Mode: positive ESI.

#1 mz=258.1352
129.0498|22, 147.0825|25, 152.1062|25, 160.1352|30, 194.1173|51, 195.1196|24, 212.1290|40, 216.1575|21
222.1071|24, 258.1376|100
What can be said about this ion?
Losses from the precursor: CH2O2 to 212.1290, CH2O2 + H2O to 194.1173. Observed at 202 s.

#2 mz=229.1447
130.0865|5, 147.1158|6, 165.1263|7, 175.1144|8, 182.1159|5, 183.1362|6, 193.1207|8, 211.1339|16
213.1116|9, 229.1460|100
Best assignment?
Best ion formula, uncertain: C12H21O4+. (p = 0.69). Observed at 203 s.
Peak assignments: 147.1158 C11H15+ | 165.1263 C11H17O+ | 183.1362 C11H19O2+ | 193.1207 C12H17O2+ | 211.1339 C12H19O3+ | 213.1116 C11H17O4+ | 229.1460 precursor

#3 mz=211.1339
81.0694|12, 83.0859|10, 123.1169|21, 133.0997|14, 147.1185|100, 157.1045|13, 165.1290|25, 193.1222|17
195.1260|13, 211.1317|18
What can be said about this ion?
Composition C12H19O3+; not identified further. Observed at 203 s.

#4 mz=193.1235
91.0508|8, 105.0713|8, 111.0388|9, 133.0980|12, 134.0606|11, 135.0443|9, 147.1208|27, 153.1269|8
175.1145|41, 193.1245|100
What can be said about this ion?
Best ion formula, uncertain: C12H17O2+. Observed at 203 s.

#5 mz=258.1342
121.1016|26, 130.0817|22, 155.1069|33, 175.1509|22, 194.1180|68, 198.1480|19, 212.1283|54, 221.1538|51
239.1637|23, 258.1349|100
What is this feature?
Best ion formula, uncertain: C12H20NO5+. Observed at 203 s.

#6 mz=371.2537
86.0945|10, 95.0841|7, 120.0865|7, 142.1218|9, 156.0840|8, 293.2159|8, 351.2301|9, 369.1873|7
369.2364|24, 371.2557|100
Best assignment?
No confident match or formula. Observed at 204 s.

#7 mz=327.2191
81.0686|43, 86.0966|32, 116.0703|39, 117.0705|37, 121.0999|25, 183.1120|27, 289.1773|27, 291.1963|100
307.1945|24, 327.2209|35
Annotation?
Losses from the precursor: 2 H2O to 291.1963. Fragments with one fitting formula: 117.0705 C9H9+, 116.0703 C5H10NO2+, 86.0966 C5H12N+. Possible markers: 86.0966 (leucine or isoleucine immonium). Observed at 206 s.

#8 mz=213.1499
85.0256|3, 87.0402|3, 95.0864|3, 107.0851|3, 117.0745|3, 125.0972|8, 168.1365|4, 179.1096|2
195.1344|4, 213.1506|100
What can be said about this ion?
Best ion formula, uncertain: C12H21O3+. Observed at 206 s.

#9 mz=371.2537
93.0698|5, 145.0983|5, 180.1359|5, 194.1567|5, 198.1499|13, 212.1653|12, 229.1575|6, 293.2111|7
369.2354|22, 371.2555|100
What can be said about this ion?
Ranked ion formulas (unconfirmed): C19H35N2O5+, score 0.32. Observed at 206 s.

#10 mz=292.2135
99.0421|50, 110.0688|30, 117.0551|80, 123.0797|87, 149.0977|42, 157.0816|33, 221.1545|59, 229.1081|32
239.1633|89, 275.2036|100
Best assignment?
Best ion formula, uncertain: C14H30NO5+. This scan alone may not settle the call. (p = 0.87). Observed at 207 s.
Peak assignments: 117.0551 C5H9O3+ | 123.0797 C8H11O+ | 149.0977 C10H13O+ | 221.1545 C14H21O2+ | 239.1633 C14H23O3+

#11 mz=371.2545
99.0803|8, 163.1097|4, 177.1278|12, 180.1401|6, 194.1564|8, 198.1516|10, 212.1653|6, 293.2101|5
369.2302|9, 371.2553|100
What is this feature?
Losses from the precursor: C6H6 to 293.2101. Observed at 207 s.

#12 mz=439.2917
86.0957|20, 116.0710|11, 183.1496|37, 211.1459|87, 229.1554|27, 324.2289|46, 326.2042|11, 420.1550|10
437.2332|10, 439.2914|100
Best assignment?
Best ion formula, uncertain: C22H39N4O5+. (p = 0.60). Observed at 208 s.
Peak assignments: 86.0957 C5H12N+ | 116.0710 C5H10NO2+ | 183.1496 C10H19N2O+ | 229.1554 C11H21N2O3+ | 324.2289 C17H30N3O3+ | 326.2042 C16H28N3O4+ | 439.2914 precursor

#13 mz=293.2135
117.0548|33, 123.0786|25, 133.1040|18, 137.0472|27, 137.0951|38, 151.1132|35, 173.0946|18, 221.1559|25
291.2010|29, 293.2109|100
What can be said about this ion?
Fragments with one fitting formula: 151.1132 C10H15O+. Observed at 208 s.

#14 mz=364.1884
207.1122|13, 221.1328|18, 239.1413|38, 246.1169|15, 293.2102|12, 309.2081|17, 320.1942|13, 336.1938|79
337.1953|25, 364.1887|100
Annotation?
Composition C18H26N3O5+; not identified further. This scan alone may not settle the call. (p = 0.90). Observed at 208 s.
Peak assignments: 207.1122 C11H15N2O2+ | 221.1328 C17H17+ | 320.1942 C17H26N3O3+ | 336.1938 C17H26N3O4+ | 364.1887 precursor

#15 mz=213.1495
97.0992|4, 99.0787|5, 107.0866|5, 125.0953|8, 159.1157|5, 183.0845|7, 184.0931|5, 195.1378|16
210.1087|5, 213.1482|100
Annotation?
Best ion formula, uncertain: C12H21O3+. This scan alone may not settle the call. Observed at 208 s.

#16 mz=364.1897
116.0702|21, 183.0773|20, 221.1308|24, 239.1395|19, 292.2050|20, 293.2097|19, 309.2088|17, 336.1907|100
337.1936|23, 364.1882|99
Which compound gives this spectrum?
Composition C18H26N3O5+; not identified further. This scan alone may not settle the call. (p = 0.90). Observed at 209 s.
Peak assignments: 116.0702 C5H10NO2+ | 183.0773 C8H11N2O3+ | 221.1308 C17H17+ | 239.1395 C12H19N2O3+ | 292.2050 C16H26N3O2+ | 336.1907 C17H26N3O4+ | 364.1882 precursor

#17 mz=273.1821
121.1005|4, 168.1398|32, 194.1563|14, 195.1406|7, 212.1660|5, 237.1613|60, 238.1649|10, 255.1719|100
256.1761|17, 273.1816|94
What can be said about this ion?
C13H25N2O4+; most likely C13H24N2O4 as [M+H]+. No structure assigned. Class: Fatty Acyls. (p = 0.84). Observed at 209 s.
Peak assignments: 121.1005 C9H13+ | 168.1398 C10H18NO+ | 212.1660 C12H22NO2+ | 237.1613 C13H21N2O2+ | 255.1719 C13H23N2O3+ | 273.1816 precursor

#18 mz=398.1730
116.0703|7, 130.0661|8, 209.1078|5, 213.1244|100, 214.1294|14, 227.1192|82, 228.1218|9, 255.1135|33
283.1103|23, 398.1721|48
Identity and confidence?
C21H24N3O5+; most likely C21H23N3O5 as [M+H]+. No structure assigned. (p = 0.82). Observed at 210 s.
Ranked candidates for C21H23N3O5 [M+H]+: O=C(Cc1c[nH]c2ccccc12)C(=O)N1CCCC1C(=O)N1CCCC1C(=O)O (in silico), p=0.21 | other, p=0.79
Peak assignments: 116.0703 C5H10NO2+ | 130.0661 C9H8N+ | 209.1078 C14H13N2+ | 213.1244 C10H17N2O3+ | 227.1192 C14H15N2O+ | 255.1135 C15H15N2O2+ | 398.1721 precursor

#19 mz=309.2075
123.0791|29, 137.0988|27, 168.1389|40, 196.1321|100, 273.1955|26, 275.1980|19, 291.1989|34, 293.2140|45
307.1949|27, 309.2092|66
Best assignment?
Losses from the precursor: H2O to 291.1989. Observed at 210 s.

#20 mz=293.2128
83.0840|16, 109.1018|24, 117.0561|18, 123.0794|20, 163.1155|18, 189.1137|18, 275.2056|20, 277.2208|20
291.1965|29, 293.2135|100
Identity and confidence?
Fragments with one fitting formula: 109.1018 C8H13+, 83.0840 C6H11+. Observed at 210 s.

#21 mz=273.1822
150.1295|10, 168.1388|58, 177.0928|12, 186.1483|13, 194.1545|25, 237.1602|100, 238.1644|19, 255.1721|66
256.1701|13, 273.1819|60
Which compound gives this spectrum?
C13H25N2O4+; most likely C13H24N2O4 as [M+H]+. No structure assigned. Class: Fatty Acyls. (p = 0.84). Observed at 211 s.
Peak assignments: 168.1388 C10H18NO+ | 177.0928 C11H13O2+ | 186.1483 C10H20NO2+ | 194.1545 C12H20NO+ | 237.1602 C13H21N2O2+ | 255.1721 C13H23N2O3+ | 273.1819 precursor

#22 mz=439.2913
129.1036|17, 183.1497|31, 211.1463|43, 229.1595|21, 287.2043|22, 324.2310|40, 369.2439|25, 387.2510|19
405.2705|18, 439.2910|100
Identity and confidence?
C22H39N4O5+; most likely C22H38N4O5 as [M+H]+. No structure assigned. Class: Polypeptides. This scan alone may not settle the call. (p = 0.92). Observed at 211 s.
Ranked candidates for C22H38N4O5 [M+H]+: CCC(C)C(N)C(=O)N1CCCC1C(=O)NC(CC(C)C)C(=O)N1CCCC1C(=O)O (in silico), p=0.04 | CC(C)CC(N)C(=O)N1CCCC1C(=O)NC(CC(C)C)C(=O)N1CCCC1C(=O)O (in silico), p=0.04 | CCC(C)C(NC(=O)C1CCCN1C(=O)C(N)CC(C)C)C(=O)N1CCCC1C(=O)O (in silico), p=0.03 | other, p=0.89
Peak assignments: 129.1036 C6H13N2O+ | 183.1497 C10H19N2O+ | 211.1463 C16H19+ | 229.1595 C16H21O+ | 439.2910 precursor

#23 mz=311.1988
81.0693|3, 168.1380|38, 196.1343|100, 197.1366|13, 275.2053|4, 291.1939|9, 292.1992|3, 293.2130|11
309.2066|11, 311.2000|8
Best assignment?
C16H27N2O4+; most likely C16H26N2O4 as [M+H]+. No structure assigned. Class: Carboxylic acids and derivatives. (p = 0.78). Observed at 212 s.
Ranked candidates for C16H26N2O4 [M+H]+: CC(C)(C)CC(=O)N1CCCC1C(=O)N1CCC(C(=O)O)C1, p=0.13 | CCCCCC(=O)N1CCCC1C(=O)N1CCCC1C(=O)O (in silico), p=0.06 | other, p=0.81
Peak assignments: 168.1380 C10H18NO+ | 196.1343 C11H18NO2+ | 311.2000 precursor

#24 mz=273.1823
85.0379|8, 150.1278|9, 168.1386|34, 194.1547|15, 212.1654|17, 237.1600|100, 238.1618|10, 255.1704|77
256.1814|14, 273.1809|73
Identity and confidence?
Best ion formula, uncertain: C13H25N2O4+. This scan alone may not settle the call. (p = 0.64). Observed at 212 s.
Peak assignments: 85.0379 C3H5N2O+ | 150.1278 C10H16N+ | 168.1386 C10H18NO+ | 194.1547 C12H20NO+ | 212.1654 C12H22NO2+ | 237.1600 C13H21N2O2+ | 255.1704 C13H23N2O3+ | 273.1809 precursor

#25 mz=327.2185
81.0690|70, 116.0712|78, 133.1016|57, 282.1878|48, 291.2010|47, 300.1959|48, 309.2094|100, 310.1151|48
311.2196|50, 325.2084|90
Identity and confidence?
Losses from the precursor: H2O to 309.2094. Fragments with one fitting formula: 133.1016 C10H13+, 116.0712 C5H10NO2+. Observed at 212 s.

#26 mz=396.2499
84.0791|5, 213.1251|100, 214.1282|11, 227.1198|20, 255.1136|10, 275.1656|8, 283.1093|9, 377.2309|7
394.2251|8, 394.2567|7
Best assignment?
C20H34N3O5+; most likely C20H33N3O5 as [M+H]+. No structure assigned. This scan alone may not settle the call. (p = 0.71). Observed at 213 s.
Peak assignments: 84.0791 C5H10N+ | 275.1656 C17H23O3+

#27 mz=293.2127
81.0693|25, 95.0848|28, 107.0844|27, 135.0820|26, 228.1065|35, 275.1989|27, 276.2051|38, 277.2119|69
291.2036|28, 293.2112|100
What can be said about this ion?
Best ion formula, uncertain: C18H29O3+. Observed at 213 s.

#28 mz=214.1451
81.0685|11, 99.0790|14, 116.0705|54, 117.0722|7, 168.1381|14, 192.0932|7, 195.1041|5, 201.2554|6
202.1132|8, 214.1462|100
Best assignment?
C11H20NO3+; most likely C11H19NO3 as [M+H]+. No structure assigned. Class: Carboxylic acids and derivatives. (p = 0.83). Observed at 214 s.
Peak assignments: 81.0685 C6H9+ | 99.0790 C6H11O+ | 116.0705 C5H10NO2+ | 168.1381 C10H18NO+

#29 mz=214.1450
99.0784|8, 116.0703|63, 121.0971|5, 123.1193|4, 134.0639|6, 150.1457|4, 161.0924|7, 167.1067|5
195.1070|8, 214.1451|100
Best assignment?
C11H20NO3+; most likely C11H19NO3 as [M+H]+. No structure assigned. Class: Carboxylic acids and derivatives. (p = 0.84). Observed at 215 s.
Peak assignments: 116.0703 C5H10NO2+ | 167.1067 C10H15O2+ | 214.1451 precursor

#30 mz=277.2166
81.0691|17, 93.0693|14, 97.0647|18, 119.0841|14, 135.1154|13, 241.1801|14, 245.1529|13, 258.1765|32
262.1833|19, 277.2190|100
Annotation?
No confident match or formula. Observed at 215 s.

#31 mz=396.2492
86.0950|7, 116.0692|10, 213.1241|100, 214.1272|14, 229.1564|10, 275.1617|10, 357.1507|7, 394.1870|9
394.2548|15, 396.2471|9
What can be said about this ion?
C20H34N3O5+; most likely C20H33N3O5 as [M+H]+. No structure assigned. This scan alone may not settle the call. (p = 0.72). Observed at 215 s.
Peak assignments: 86.0950 C5H12N+ | 116.0692 C5H10NO2+ | 213.1241 C10H17N2O3+ | 396.2471 precursor

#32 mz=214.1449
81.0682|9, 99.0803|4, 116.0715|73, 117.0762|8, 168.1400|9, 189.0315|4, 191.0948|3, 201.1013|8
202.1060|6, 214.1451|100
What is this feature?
C11H20NO3+; most likely C11H19NO3 as [M+H]+. No structure assigned. This scan alone may not settle the call. (p = 0.85). Observed at 216 s.
Peak assignments: 81.0682 C6H9+ | 99.0803 C6H11O+ | 116.0715 C5H10NO2+ | 168.1400 C10H18NO+ | 214.1451 precursor

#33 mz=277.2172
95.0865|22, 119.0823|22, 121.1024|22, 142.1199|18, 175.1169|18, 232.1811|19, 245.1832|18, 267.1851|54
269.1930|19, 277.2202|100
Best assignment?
Fragments with one fitting formula: 121.1024 C9H13+, 95.0865 C7H11+. Observed at 216 s.

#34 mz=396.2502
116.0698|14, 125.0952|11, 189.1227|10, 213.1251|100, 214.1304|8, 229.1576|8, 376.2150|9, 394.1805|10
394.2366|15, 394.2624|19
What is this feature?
C20H34N3O5+; most likely C20H33N3O5 as [M+H]+. No structure assigned. This scan alone may not settle the call. (p = 0.72). Observed at 217 s.
Peak assignments: 116.0698 C5H10NO2+ | 125.0952 C8H13O+ | 189.1227 C8H17N2O3+ | 229.1576 C16H21O+

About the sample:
Species: Mus musculus
MS platform: maXis
Study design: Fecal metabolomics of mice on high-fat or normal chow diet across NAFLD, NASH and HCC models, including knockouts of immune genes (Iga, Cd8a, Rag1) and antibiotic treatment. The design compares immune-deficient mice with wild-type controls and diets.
Method: reverse phase C18, ESI positive, maXis Impact HD
Time: 6 months
Material: feces
Treatment: high-fat diet
Genotype: Cd8a knockout
Health: NASH, obesity, CD8KO
Extract: ethanol-water (9:1)
Strain: C57Bl/6
Antibiotics: none
Title: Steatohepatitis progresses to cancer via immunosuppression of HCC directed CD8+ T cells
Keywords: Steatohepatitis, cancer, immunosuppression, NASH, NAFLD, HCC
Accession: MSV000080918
